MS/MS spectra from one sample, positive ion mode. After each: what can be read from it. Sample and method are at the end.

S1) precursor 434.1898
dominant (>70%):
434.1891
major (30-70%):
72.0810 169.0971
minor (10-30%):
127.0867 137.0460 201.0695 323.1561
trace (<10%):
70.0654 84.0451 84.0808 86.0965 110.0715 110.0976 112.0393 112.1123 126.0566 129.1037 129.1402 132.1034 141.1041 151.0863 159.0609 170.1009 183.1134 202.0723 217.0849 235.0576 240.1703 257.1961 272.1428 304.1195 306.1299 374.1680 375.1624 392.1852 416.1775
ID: Likely formula C17H31N5O4S2 ([M+H]+, ion C17H32N5O4S2+). Class: Carboxylic acids and derivatives. (p = 0.84). Elutes at 0.5 min.
Peaks: 70.0654: C4H8N+; 72.0810: C4H10N+; 84.0451: C4H6NO+; 84.0808: C5H10N+; 86.0965: C5H12N+; 110.0715: C5H8N3+; 112.0393: C5H6NO2+; 112.1123: C7H14N+; 127.0867: C6H11N2O+; 151.0863: C8H11N2O+; 169.0971: C8H13N2O2+; 183.1134: C9H15N2O2+; 240.1703: C12H22N3O2+; 257.1961: C12H25N4O2+; 272.1428: C12H22N3O2S+; 306.1299: C12H24N3O2S2+; 323.1561: C12H27N4O2S2+; 374.1680: C15H28N5O2S2+ (loss of C2H4O2); 416.1775: C17H30N5O3S2+ (loss of H2O); 434.1891: C17H32N5O4S2+ precursor

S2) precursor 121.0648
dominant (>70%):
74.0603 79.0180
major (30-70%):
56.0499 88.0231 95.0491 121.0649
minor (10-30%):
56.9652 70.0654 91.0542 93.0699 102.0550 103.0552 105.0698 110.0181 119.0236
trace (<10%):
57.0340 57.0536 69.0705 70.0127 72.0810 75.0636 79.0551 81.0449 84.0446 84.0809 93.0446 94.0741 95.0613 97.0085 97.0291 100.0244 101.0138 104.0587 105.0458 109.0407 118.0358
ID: Precursor loses H2O to 103.0552, CO to 93.0699, CH2O to 91.0542, C3H6 to 79.0180. Fragments with one fitting formula: 105.0698 C8H9+, 93.0699 C7H9+, 93.0446 C5H5N2+, 91.0542 C7H7+, 81.0449 C4H5N2+, 79.0180 C5H3O+, 72.0810 C4H10N+, 57.0340 C3H5O+. No formula scored well. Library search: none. Elutes at 0.5 min.

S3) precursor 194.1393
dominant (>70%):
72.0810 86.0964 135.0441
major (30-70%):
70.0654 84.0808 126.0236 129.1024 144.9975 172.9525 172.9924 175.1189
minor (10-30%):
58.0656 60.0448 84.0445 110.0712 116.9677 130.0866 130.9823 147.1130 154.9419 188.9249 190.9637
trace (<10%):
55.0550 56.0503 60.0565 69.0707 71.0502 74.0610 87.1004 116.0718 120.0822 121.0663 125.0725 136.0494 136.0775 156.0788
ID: Best ion formula, uncertain: C9H16N5+. The call may need more than this one scan. Elutes at 0.5 min.

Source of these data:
Species: Mus musculus
MS platform: Q-Exactive
Preparation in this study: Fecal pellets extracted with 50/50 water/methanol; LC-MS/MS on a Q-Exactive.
Run details: material: feces; latitude and longitude as deposited: 32.84 N, 117.26 W; cage: 4; time: collection 14; dose: 8 weeks; extract: 50/50 water/methanol; treatment: room air control; setting: On counter; medium: high-fat diet; genotype: LDLR knockout
Study: Mouse Fecal Metabolites
Repository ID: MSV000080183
